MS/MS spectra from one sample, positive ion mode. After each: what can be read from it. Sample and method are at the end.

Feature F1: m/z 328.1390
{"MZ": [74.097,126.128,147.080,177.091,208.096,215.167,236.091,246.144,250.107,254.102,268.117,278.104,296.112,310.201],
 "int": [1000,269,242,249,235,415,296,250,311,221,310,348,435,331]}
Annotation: Ion formula probably C15H22NO7+. Confidence 0.82. Eluted at 4.0 min.
Assigned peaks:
  74.097 C4H12N+
  126.128 C8H16N+
  177.091 C11H13O2+
  250.107 C13H16NO4+ loss of C2H6O3
  278.104 C14H16NO5+ loss of CH6O2

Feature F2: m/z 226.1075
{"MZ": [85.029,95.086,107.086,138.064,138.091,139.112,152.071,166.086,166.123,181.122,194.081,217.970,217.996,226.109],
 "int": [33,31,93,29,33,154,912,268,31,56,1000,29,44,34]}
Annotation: Likely formula C11H15NO4 ([M+H]+, ion C11H16NO4+). Confidence 0.87. Eluted at 4.2 min.
Assigned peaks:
  107.086 C8H11+
  139.112 C9H15O+ loss of C2HNO3
  152.071 C8H10NO2+ loss of C3H6O2
  166.086 C9H12NO2+ loss of C2H4O2
  194.081 C10H12NO3+ loss of CH4O
  226.109 C11H16NO4+ (precursor)

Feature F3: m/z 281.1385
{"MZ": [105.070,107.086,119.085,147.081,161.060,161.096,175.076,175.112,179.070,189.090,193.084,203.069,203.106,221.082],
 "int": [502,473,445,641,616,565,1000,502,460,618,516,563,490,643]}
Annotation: Likely formula C15H20O5 ([M+H]+, ion C15H21O5+). Confidence 0.88. Eluted at 3.6 min.
Assigned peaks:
  105.070 C8H9+
  107.086 C8H11+
  119.085 C9H11+
  147.081 C10H11O+
  161.060 C10H9O2+
  161.096 C11H13O+
  175.076 C11H11O2+
  175.112 C12H15O+
  221.082 C12H13O4+ loss of C3H8O
Structure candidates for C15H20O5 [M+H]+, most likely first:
  CC1=C2CCC(C)C3CCC4(C)OOC23C(OC1=O)O4, p=12%
  C=C1C(=O)OC2C1CCC(C)C1(CCC(=O)O1)C2(C)O, p=3%
  something else, p=85%

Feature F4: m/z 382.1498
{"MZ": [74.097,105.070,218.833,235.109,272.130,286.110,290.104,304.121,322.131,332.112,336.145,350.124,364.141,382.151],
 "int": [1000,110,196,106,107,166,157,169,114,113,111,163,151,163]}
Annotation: Ion formula probably C18H24NO8+. Confidence 0.81. Eluted at 3.9 min.
Assigned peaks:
  74.097 C4H12N+
  105.070 C8H9+
  272.130 C16H18NO3+
  336.145 C17H22NO6+ loss of CH2O2
  350.124 C17H20NO7+ loss of CH4O
  364.141 C18H22NO7+ loss of H2O
  382.151 C18H24NO8+ (precursor)

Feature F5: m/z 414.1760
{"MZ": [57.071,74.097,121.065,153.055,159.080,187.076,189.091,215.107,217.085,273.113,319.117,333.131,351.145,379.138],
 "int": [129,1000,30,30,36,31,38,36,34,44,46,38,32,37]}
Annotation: Ion formula probably C19H28NO9+. Confidence 0.82. Eluted at 4.6 min.
Assigned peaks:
  57.071 C4H9+
  74.097 C4H12N+
  273.113 C16H17O4+
Structure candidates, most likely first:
  CCN(CC)Cc1c(O)c(OC)c(O)c2c1C(=O)OC1C2OC(CO)C(O)C1O as [M+H]+, p=13%
  Hirsutolide, CC(=O)OCC1=C2C(=CC3(C)CCC(O)(O3)C(C)(O)CC2OC(C)=O)OC1=O as [M+NH4]+, p=10%
  something else, p=77%

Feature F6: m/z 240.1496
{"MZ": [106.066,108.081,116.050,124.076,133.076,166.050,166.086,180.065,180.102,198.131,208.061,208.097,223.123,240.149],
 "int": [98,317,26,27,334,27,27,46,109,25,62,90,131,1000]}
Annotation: Tentatively Ditolylguanidine, Cc1ccccc1N=C(N)Nc1ccccc1C (C15H17N3, [M+H]+). This spectrum alone may not be enough to confirm it. Confidence 0.67. Eluted at 3.6 min.
Assigned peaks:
  106.066 C7H8N+
  108.081 C7H10N+
  116.050 C8H6N+
  133.076 C8H9N2+
  223.123 C15H15N2+ loss of NH3
  240.149 C15H18N3+ (precursor)
Structure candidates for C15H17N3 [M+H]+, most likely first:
  Ditolylguanidine, Cc1ccccc1N=C(N)Nc1ccccc1C, p=67%
  something else, p=33%

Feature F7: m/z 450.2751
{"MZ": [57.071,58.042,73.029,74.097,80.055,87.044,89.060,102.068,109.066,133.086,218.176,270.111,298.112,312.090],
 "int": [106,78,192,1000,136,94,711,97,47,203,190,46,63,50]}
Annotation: Small ions: 133.086 C6H13O3+, 89.060 C4H9O2+, 87.044 C4H7O2+, 74.097 C4H12N+, 73.029 C3H5O2+. Often a marker: 133.086 (polyethylene glycol unit), 89.060 (polyethylene glycol unit); isomers are possible. Eluted at 4.8 min.

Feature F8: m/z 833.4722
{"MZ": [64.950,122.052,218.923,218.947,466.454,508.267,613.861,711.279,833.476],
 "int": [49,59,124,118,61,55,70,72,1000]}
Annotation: Ion formula probably C36H74NaO19+. This ion alone may not settle the call. Eluted at 4.6 min.

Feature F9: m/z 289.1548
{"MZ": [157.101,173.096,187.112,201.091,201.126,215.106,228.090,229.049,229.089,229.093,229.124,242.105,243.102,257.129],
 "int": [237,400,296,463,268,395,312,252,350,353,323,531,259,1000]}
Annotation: Neutral losses: CH4O to 257.129. Eluted at 4.9 min.

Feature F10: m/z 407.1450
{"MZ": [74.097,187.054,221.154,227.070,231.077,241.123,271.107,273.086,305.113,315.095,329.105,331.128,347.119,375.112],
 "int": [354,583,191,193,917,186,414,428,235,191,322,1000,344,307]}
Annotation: Ion formula probably C19H23N2O8+. Confidence 0.67. Eluted at 4.1 min.
Assigned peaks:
  74.097 C4H12N+
  227.070 C14H11O3+
  231.077 C12H11N2O3+
  241.123 C16H17O2+
  315.095 C13H17NO8+•

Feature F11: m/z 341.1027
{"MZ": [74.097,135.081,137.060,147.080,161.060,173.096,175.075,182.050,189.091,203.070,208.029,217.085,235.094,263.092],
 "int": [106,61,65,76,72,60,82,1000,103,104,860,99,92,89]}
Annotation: Small ions: 135.081 C9H11O+, 74.097 C4H12N+. Eluted at 3.9 min.

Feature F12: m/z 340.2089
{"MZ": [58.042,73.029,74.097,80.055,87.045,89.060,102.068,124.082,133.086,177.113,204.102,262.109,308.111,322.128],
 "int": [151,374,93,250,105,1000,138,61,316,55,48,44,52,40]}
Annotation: Small ions: 133.086 C6H13O3+, 89.060 C4H9O2+, 87.045 C4H7O2+, 74.097 C4H12N+, 73.029 C3H5O2+. Often a marker: 133.086 (polyethylene glycol unit), 89.060 (polyethylene glycol unit); isomers are possible. Eluted at 4.2 min.

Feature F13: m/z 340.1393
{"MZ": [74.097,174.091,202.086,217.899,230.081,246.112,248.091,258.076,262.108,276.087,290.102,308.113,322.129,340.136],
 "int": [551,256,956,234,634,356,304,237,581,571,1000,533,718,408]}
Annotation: Likely formula C16H21NO7 ([M+H]+, ion C16H22NO7+). Confidence 0.86. Eluted at 4.0 min.
Assigned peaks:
  74.097 C4H12N+
  202.086 C12H12NO2+
  230.081 C13H12NO3+
  246.112 C14H16NO3+ loss of C2H6O4
  258.076 C14H12NO4+ loss of C2H10O3
  262.108 C14H16NO4+ loss of C2H6O3
  276.087 C14H14NO5+ loss of C2H8O2
  290.102 C15H16NO5+ loss of CH6O2
  308.113 C15H18NO6+ loss of CH4O
  322.129 C16H20NO6+ loss of H2O

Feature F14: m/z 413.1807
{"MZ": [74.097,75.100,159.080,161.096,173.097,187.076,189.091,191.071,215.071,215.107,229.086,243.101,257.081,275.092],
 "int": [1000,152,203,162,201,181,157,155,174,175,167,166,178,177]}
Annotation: Ion formula probably C20H29O9+. Confidence 0.57. Eluted at 5.1 min.
Assigned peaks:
  159.080 C11H11O+
  161.096 C11H13O+
  173.097 C12H13O+
  187.076 C12H11O2+
  189.091 C12H13O2+
  191.071 C11H11O3+
  215.071 C13H11O3+
  215.107 C14H15O2+

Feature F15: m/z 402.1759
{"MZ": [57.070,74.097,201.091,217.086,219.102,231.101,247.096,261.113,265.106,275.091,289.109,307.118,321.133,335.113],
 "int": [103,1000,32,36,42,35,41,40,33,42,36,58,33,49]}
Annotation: Ion formula probably C18H28NO9+. Confidence 0.58. Eluted at 5.1 min.
Assigned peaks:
  57.070 C4H9+
  74.097 C4H12N+
  219.102 C13H15O3+
  275.091 C15H15O5+
  307.118 C16H19O6+ loss of C2H9NO3
  335.113 C17H19O7+ loss of CH9NO2

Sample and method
Source given for the study: environmental samples
Acquired on: Q Exactive HF
Preparation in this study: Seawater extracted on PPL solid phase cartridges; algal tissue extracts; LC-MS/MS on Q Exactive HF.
Material: seawater dissolved organic matter
Setting: kelp forest site 1
Extract: PPL solid phase extraction
Water position: Mid_water
Title: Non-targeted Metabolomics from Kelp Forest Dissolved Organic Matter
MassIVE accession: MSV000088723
